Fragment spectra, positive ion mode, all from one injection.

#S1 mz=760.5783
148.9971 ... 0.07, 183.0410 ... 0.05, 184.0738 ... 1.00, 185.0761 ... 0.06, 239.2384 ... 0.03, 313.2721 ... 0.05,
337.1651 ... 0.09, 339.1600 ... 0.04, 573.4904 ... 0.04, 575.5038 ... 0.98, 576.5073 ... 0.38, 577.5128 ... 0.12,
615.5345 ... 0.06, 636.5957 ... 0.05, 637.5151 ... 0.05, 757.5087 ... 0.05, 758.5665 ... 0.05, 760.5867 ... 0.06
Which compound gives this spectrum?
A weak lead: PC 34:2, C42H80NO8P, [M+H]+. The selected precursor is its M+2 isotope peak. (p = 0.57). Elutes at 10.1 min.

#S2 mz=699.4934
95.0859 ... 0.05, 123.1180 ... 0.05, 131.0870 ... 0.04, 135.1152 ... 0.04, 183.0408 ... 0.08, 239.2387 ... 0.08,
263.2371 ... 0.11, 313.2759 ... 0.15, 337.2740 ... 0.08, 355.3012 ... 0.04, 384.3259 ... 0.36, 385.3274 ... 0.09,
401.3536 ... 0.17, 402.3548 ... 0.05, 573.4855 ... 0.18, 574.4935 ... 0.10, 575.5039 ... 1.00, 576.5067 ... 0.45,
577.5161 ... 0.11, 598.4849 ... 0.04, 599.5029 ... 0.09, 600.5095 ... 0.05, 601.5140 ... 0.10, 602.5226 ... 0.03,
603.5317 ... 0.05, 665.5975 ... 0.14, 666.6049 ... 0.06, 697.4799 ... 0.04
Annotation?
Best ion formula, uncertain: C39H72O8P+. This ion alone may not settle the call. (p = 0.58). Elutes at 9.6 min.
Fragment ions: 95.0859 = C7H11+; 183.0408 = C5H12O5P+; 263.2371 = C18H31O+; 337.2740 = C21H37O3+; 355.3012 = C25H39O+; 573.4855 = C37H65O4+ (C2H7O4P lost); 574.4935 = C37H66O4+•; 577.5161 = C37H69O4+ (C2H3O4P lost); 599.5029 = C39H67O4+ (H5O4P lost); 603.5317 = C39H71O4+ (HO4P lost)

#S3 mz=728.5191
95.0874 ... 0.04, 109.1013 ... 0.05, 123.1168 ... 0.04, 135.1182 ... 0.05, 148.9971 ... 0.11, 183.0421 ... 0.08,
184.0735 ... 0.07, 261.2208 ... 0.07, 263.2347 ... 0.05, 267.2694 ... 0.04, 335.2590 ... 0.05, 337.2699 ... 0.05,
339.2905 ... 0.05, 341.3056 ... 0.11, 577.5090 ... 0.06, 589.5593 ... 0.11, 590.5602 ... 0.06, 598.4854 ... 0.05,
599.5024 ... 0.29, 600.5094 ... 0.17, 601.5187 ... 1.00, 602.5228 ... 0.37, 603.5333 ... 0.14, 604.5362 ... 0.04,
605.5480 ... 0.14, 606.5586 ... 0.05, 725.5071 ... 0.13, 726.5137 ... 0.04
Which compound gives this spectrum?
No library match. Ranked ion formulas (unconfirmed): C38H76NNaO8P+ (92% of fragment height). Elutes at 9.7 min.

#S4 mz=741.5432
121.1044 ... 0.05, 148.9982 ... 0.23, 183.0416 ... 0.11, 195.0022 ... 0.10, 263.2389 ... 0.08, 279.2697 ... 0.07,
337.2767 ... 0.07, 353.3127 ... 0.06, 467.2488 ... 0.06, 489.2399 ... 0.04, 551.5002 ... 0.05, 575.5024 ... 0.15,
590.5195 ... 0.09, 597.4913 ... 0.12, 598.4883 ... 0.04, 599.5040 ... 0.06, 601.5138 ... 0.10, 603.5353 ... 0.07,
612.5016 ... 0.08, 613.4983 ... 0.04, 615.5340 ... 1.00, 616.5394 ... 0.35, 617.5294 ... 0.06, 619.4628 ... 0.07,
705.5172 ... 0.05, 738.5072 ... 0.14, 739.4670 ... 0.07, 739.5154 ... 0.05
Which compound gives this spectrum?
Ion C42H78O8P+, likely [M+H]+ of C42H77O8P; structure open. Class: Glycerophospholipids. (p = 0.89). Elutes at 10.4 min.
Structure candidates for C42H77O8P [M+H]+, most likely first: CCC=CCC=CCC=CCCCCCCCC(=O)OC(COC(=O)CCCCCCCCCCCCCCCCCC)COP(=O)(O)OCC (30%); CCCCCC=CCC=CCCCCCCCCCCCC(=O)OC(COC(=O)CCCCCCCC=CCCCCC)COP(=O)(O)OCC (5%); CCC=CCC=CCC=CCCCCCCCC(=O)OCC(COP(=O)(O)OCC)OC(=O)CCCCCCCCCCCCCCCCCC (in silico) (3%); something else (62%)
Fragment ions: 183.0416 = C5H12O5P+; 279.2697 = C19H35O+; 551.5002 = C35H67O4+ (C7H11O4P lost); 597.4913 = C39H65O4+ (C3H13O4P lost); 599.5040 = C39H67O4+ (C3H11O4P lost); 603.5353 = C39H71O4+ (C3H7O4P lost); 613.4983 = C36H70O5P+ (C6H8O3 lost); 615.5340 = C40H71O4+ (C2H7O4P lost); 617.5294 = C36H74O5P+ (C6H4O3 lost); 705.5172 = C42H74O6P+ (2 H2O lost)

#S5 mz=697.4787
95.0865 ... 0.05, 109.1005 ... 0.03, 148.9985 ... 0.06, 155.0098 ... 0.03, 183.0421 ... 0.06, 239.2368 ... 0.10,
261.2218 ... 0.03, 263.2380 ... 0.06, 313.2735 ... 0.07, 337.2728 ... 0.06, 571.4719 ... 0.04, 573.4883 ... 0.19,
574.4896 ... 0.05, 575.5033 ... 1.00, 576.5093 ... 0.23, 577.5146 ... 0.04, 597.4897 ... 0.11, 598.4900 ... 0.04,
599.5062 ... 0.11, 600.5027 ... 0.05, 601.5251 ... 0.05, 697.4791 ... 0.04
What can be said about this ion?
Ion C39H70O8P+, likely [M+H]+ of C39H69O8P; structure open. Class: Glycerophospholipids. This scan alone may not settle the call. (p = 0.90). Elutes at 9.7 min.
Fragment ions: 95.0865 = C7H11+; 183.0421 = C5H12O5P+; 239.2368 = C16H31O+; 263.2380 = C18H31O+; 313.2735 = C19H37O3+; 337.2728 = C21H37O3+; 573.4883 = C37H65O4+ (C2H5O4P lost); 597.4897 = C39H65O4+ (H5O4P lost); 599.5062 = C39H67O4+ (H3PO4 lost); 697.4791 = C39H70O8P+ (precursor)

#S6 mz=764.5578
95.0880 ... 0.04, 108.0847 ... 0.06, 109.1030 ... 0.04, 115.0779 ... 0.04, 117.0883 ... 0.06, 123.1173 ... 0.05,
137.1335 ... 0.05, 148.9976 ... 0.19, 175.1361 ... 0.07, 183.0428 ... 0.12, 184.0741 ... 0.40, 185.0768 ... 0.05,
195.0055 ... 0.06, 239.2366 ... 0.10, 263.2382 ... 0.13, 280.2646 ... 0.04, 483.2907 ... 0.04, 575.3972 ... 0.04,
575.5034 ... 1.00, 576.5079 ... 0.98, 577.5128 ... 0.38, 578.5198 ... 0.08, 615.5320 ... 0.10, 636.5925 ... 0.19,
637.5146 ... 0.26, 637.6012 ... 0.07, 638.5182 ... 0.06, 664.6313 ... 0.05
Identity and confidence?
A weak lead: PC O-36:5;O, C44H80NO8P, [M+H-H2O]+. This scan alone may not settle the call. (p = 0.66). Elutes at 10.2 min.
Fragment ions: 123.1173 = C9H15+; 137.1335 = C10H17+; 184.0741 = C5H15NO4P+; 195.0055 = C5H8O6P+; 239.2366 = C16H31O+; 263.2382 = C18H31O+; 576.5079 = C33H71NO4P+ (C11H8O3 lost); 615.5320 = C40H71O4+ (C4H8NO3P lost)

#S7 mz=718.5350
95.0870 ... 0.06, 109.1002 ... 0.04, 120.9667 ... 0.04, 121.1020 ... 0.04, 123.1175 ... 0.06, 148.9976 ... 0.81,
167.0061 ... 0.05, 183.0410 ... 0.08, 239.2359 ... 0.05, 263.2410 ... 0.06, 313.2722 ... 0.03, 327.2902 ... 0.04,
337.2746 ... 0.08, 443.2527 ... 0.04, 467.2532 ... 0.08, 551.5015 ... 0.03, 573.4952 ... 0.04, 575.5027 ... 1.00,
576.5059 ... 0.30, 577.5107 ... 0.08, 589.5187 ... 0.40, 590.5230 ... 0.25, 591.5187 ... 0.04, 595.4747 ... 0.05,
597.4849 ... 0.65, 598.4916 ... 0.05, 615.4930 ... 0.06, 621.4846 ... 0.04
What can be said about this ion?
[M+NH4]+ of C39H73O8P; a weak lead is 1-palmitoyl-2-linoleoyl-glycero-3-phosphoethanol, CCCCCC=CCC=CCCCCCCCC(=O)OC(COC(=O)CCCCCCCCCCCCCCC)COP(=O)(O)OCC or something close to it. Class: Glycerophospholipids. (p = 0.59). Elutes at 10.1 min.
Structure candidates for C39H73O8P [M+NH4]+, most likely first: 1-palmitoyl-2-linoleoyl-glycero-3-phosphoethanol, CCCCCC=CCC=CCCCCCCCC(=O)OC(COC(=O)CCCCCCCCCCCCCCC)COP(=O)(O)OCC (59%); CCCCCC=CCC=CCCCCCCCC(=O)OCC(COP(=O)(O)OCC)OC(=O)CCCCCCCCCCCCCCC (8%); something else (33%)
Fragment ions: 109.1002 = C8H13+; 123.1175 = C9H15+; 183.0410 = C5H12O5P+; 239.2359 = C16H31O+; 337.2746 = C21H37O3+; 589.5187 = C38H69O4+ (CH8NO4P lost); 590.5230 = C38H70O4+•; 597.4849 = C32H70O7P+ (C7H7NO lost); 621.4846 = C34H70O7P+ (C5H7NO lost)

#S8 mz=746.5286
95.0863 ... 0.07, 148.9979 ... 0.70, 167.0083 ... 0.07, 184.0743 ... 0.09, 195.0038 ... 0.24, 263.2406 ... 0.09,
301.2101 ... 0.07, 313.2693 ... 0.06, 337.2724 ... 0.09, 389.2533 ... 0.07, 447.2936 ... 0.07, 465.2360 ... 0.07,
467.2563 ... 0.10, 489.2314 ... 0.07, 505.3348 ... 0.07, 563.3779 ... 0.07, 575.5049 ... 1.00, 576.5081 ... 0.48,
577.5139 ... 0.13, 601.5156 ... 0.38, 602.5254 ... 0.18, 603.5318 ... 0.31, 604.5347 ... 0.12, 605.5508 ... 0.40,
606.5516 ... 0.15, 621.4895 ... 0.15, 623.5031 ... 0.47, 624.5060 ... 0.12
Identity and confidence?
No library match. No confident formula. Small ions: 95.0863 C7H11+. Elutes at 9.9 min.

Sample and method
Acquired on: maXis
Study design: Global FoodOmics survey of metabolites in many fruits and vegetables, extracted with ethanol. Each run is a different food item, with no experimental treatment groups, plus blanks and a standard mix.
Run type: blank
Method: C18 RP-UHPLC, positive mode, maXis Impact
Dataset: GFOP - Food - Plate12 fruit vegetable
